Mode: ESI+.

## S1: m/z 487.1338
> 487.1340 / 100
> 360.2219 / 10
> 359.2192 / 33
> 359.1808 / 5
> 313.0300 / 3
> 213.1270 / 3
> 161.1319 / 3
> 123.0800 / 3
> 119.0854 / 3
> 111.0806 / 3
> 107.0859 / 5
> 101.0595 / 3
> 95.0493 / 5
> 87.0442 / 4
Fragments with one fitting formula: 161.1319 C12H17+, 119.0854 C9H11+, 111.0806 C7H11O+, 107.0859 C8H11+, 95.0493 C6H7O+, 87.0442 C4H7O2+. Elutes at 9.6 min.

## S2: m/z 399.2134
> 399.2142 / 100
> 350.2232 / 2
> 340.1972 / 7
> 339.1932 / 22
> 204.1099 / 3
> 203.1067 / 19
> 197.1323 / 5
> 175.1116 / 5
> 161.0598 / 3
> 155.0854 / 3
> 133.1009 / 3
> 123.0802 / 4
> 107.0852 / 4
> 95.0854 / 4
Fragments with one fitting formula: 155.0854 C12H11+, 133.1009 C10H13+, 107.0852 C8H11+, 95.0854 C7H11+. Elutes at 9.9 min.

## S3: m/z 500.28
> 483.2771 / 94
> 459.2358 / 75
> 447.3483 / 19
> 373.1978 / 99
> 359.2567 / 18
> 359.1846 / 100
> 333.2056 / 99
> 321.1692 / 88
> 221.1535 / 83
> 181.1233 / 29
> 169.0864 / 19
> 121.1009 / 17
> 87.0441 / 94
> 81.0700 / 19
Fragments with one fitting formula: 121.1009 C9H13+, 87.0441 C4H7O2+, 81.0700 C6H9+. Elutes at 9.7 min.

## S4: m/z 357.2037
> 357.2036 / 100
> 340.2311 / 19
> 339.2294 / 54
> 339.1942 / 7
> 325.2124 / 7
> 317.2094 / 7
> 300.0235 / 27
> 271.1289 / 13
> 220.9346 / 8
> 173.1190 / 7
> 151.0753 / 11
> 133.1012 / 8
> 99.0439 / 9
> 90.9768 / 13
Fragments with one fitting formula: 133.1012 C10H13+. Elutes at 9.8 min.

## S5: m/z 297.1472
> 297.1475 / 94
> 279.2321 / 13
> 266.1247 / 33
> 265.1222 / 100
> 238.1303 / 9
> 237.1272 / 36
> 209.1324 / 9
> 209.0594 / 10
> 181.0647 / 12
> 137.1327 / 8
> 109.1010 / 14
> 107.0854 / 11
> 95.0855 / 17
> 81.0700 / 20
Fragments with one fitting formula: 137.1327 C10H17+, 109.1010 C8H13+, 107.0854 C8H11+, 95.0855 C7H11+, 81.0700 C6H9+. Elutes at 10.1 min.

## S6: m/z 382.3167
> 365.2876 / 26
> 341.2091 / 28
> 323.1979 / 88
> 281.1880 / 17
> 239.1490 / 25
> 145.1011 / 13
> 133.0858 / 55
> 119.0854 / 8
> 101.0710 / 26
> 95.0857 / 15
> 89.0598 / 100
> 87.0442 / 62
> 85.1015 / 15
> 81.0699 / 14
Fragments with one fitting formula: 145.1011 C11H13+, 119.0854 C9H11+, 101.0710 C4H9N2O+, 95.0857 C7H11+, 89.0598 C4H9O2+, 87.0442 C4H7O2+, 85.1015 C6H13+, 81.0699 C6H9+. Possible markers: 89.0598 (polyethylene glycol unit). Elutes at 10.0 min.

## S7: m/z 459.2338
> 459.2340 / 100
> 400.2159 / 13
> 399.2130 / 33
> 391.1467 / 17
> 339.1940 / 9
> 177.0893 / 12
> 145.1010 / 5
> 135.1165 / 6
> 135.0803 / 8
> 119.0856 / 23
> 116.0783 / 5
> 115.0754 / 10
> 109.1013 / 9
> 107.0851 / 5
Fragments with one fitting formula: 145.1010 C11H13+, 135.1165 C10H15+, 119.0856 C9H11+, 109.1013 C8H13+, 107.0851 C8H11+. Elutes at 10.1 min.

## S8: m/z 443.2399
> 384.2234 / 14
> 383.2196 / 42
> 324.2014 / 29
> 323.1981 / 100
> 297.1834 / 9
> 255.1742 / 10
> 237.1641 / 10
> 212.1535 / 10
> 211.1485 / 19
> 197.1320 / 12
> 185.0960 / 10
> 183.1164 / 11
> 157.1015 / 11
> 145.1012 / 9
Fragments with one fitting formula: 157.1015 C12H13+, 145.1012 C11H13+. Elutes at 9.8 min.

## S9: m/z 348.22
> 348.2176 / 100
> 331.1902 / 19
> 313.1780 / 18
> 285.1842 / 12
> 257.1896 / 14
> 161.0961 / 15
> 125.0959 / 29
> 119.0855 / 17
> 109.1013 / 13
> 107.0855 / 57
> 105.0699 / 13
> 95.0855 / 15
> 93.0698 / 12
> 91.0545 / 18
Fragments with one fitting formula: 119.0855 C9H11+, 109.1013 C8H13+, 107.0855 C8H11+, 105.0699 C8H9+, 95.0855 C7H11+, 93.0698 C7H9+, 91.0545 C7H7+. Possible markers: 91.0545 (benzyl or tropylium). Elutes at 9.7 min.

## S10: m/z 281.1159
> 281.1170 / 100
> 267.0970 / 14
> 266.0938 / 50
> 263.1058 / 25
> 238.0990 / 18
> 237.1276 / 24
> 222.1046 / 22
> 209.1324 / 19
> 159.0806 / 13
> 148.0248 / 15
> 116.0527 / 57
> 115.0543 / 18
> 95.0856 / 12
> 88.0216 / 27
Fragments with one fitting formula: 115.0543 C9H7+, 95.0856 C7H11+. Elutes at 9.8 min.

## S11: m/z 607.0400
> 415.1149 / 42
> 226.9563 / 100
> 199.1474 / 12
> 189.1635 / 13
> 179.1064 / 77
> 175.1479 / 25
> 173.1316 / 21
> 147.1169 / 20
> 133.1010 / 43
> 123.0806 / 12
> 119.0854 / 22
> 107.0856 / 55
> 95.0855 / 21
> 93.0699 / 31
Fragments with one fitting formula: 147.1169 C11H15+, 133.1010 C10H13+, 123.0806 C8H11O+, 119.0854 C9H11+, 107.0856 C8H11+, 95.0855 C7H11+, 93.0699 C7H9+. Elutes at 9.7 min.

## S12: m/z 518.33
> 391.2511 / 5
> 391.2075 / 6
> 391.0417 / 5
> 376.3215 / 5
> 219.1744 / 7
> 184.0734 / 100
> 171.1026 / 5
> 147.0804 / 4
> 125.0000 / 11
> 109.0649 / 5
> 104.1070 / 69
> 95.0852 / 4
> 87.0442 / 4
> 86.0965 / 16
Fragments with one fitting formula: 171.1026 C9H15O3+, 104.1070 C5H14NO+, 86.0965 C5H12N+. Possible markers: 104.1070 (choline). Elutes at 9.8 min.

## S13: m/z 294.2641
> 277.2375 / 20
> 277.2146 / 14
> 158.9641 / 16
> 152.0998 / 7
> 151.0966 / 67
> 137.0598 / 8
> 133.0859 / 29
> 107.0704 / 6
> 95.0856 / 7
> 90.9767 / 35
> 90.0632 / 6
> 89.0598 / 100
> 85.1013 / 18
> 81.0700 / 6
Fragments with one fitting formula: 107.0704 C4H11O3+, 89.0598 C4H9O2+, 85.1013 C6H13+, 81.0700 C6H9+. Possible markers: 89.0598 (polyethylene glycol unit). Elutes at 10.0 min.

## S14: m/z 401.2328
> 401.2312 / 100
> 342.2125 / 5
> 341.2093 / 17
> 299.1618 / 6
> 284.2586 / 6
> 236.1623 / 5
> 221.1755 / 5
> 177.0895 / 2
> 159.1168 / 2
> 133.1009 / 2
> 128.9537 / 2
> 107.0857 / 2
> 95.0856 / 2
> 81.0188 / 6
Fragments with one fitting formula: 159.1168 C12H15+, 133.1009 C10H13+, 107.0857 C8H11+, 95.0856 C7H11+. Elutes at 9.7 min.

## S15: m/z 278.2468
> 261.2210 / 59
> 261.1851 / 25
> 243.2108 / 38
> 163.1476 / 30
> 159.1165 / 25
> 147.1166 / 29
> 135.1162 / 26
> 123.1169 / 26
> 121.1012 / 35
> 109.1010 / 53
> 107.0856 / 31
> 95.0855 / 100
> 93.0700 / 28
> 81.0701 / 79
Fragments with one fitting formula: 163.1476 C12H19+, 147.1166 C11H15+, 135.1162 C10H15+, 123.1169 C9H15+, 121.1012 C9H13+, 109.1010 C8H13+, 107.0856 C8H11+, 95.0855 C7H11+, 93.0700 C7H9+, 81.0701 C6H9+. Elutes at 9.9 min.

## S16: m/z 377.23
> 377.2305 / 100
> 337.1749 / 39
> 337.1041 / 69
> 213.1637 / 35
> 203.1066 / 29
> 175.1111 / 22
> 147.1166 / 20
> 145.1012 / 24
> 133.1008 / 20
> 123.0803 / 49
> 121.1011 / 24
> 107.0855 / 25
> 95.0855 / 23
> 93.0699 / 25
Fragments with one fitting formula: 147.1166 C11H15+, 145.1012 C11H13+, 133.1008 C10H13+, 121.1011 C9H13+, 107.0855 C8H11+, 95.0855 C7H11+, 93.0699 C7H9+. Elutes at 9.9 min.

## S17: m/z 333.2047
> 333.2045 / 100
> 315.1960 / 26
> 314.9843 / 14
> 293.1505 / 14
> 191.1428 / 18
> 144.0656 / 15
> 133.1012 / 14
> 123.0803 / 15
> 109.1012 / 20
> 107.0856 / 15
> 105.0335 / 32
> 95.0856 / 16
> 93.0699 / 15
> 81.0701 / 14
Fragments with one fitting formula: 133.1012 C10H13+, 109.1012 C8H13+, 107.0856 C8H11+, 95.0856 C7H11+, 93.0699 C7H9+, 81.0701 C6H9+. Elutes at 9.8 min.

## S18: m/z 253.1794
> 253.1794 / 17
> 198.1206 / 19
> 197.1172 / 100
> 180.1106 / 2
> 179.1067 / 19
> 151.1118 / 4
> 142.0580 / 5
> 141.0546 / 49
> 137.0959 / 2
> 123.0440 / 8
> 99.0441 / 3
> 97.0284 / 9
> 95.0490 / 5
Unassigned. Elutes at 9.9 min.

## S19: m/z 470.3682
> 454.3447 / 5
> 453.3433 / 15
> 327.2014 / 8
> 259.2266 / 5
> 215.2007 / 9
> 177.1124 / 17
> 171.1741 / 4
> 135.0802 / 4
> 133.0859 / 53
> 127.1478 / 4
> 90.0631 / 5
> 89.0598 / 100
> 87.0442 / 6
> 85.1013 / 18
Fragments with one fitting formula: 89.0598 C4H9O2+, 87.0442 C4H7O2+, 85.1013 C6H13+. Possible markers: 89.0598 (polyethylene glycol unit). Elutes at 10.0 min.

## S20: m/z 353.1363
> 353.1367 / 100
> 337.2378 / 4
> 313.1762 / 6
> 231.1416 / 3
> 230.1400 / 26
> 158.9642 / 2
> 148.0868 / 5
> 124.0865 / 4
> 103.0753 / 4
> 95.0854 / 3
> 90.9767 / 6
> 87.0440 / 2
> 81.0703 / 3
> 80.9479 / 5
Fragments with one fitting formula: 148.0868 C8H10N3+, 124.0865 C6H10N3+, 95.0854 C7H11+, 87.0440 C4H7O2+, 81.0703 C6H9+. Elutes at 10.0 min.

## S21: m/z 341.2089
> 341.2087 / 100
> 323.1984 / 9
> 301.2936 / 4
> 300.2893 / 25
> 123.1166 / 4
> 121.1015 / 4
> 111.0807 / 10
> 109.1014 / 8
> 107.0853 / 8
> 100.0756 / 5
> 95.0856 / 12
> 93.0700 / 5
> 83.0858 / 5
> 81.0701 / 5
Fragments with one fitting formula: 123.1166 C9H15+, 121.1015 C9H13+, 111.0807 C7H11O+, 109.1014 C8H13+, 107.0853 C8H11+, 95.0856 C7H11+, 93.0700 C7H9+, 83.0858 C6H11+, 81.0701 C6H9+. Elutes at 9.9 min.

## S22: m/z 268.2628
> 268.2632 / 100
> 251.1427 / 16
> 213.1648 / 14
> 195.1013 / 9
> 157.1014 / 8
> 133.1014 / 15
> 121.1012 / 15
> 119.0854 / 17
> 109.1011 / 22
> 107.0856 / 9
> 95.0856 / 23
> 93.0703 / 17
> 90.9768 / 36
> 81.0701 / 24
Fragments with one fitting formula: 109.1011 C8H13+, 95.0856 C7H11+, 81.0701 C6H9+. Elutes at 9.6 min.

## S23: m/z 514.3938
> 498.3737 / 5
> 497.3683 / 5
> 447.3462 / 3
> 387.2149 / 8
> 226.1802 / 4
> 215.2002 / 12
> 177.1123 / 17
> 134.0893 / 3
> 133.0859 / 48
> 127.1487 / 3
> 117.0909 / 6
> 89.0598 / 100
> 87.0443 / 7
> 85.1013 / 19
Fragments with one fitting formula: 89.0598 C4H9O2+, 87.0443 C4H7O2+, 85.1013 C6H13+. Possible markers: 89.0598 (polyethylene glycol unit). Elutes at 10.0 min.

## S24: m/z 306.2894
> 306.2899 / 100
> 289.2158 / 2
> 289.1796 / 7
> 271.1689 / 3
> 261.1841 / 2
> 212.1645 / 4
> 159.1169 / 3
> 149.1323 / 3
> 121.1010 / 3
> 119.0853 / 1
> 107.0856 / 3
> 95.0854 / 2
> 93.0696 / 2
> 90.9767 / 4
Fragments with one fitting formula: 149.1323 C11H17+, 121.1010 C9H13+, 119.0853 C9H11+, 107.0856 C8H11+, 95.0854 C7H11+, 93.0696 C7H9+. Elutes at 9.6 min.

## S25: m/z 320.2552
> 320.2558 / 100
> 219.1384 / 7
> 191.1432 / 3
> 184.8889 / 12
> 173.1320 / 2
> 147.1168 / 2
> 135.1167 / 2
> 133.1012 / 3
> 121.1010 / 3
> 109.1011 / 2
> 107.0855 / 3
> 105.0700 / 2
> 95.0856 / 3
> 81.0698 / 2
Fragments with one fitting formula: 109.1011 C8H13+, 107.0855 C8H11+, 105.0700 C8H9+, 95.0856 C7H11+, 81.0698 C6H9+. Elutes at 10.1 min.

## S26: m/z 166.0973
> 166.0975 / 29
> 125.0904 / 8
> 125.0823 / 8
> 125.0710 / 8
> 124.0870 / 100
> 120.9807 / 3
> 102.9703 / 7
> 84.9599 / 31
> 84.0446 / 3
Fragments with one fitting formula: 124.0870 C6H10N3+. Elutes at 10.1 min.

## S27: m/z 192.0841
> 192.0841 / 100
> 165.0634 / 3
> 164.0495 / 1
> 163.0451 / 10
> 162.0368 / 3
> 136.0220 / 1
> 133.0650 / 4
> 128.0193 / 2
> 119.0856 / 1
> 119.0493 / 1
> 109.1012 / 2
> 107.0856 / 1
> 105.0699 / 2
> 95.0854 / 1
Fragments with one fitting formula: 119.0856 C9H11+, 107.0856 C8H11+, 105.0699 C8H9+. Elutes at 10.0 min.

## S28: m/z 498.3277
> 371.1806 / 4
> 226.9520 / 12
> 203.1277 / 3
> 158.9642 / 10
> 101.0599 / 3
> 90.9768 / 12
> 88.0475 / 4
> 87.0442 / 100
Fragments with one fitting formula: 87.0442 C4H7O2+. Elutes at 9.7 min.

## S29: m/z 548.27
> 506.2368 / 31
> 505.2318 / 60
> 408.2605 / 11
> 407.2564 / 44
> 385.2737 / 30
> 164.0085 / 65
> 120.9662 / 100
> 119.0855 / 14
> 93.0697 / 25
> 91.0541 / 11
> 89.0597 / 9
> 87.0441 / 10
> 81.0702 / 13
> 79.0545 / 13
Fragments with one fitting formula: 119.0855 C9H11+, 93.0697 C7H9+, 91.0541 C7H7+, 89.0597 C4H9O2+, 87.0441 C4H7O2+, 81.0702 C6H9+, 79.0545 C6H7+. Elutes at 9.9 min.

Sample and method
Source given for the study: environmental samples
Acquired on: Q Exactive
Preparation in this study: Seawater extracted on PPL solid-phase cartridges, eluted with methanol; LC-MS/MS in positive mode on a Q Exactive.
Run details: material: seawater dissolved organic matter; extract: PPL solid-phase extraction; method: positive mode
Title: Marine DOM Hawaii K-Bay Survey
Repository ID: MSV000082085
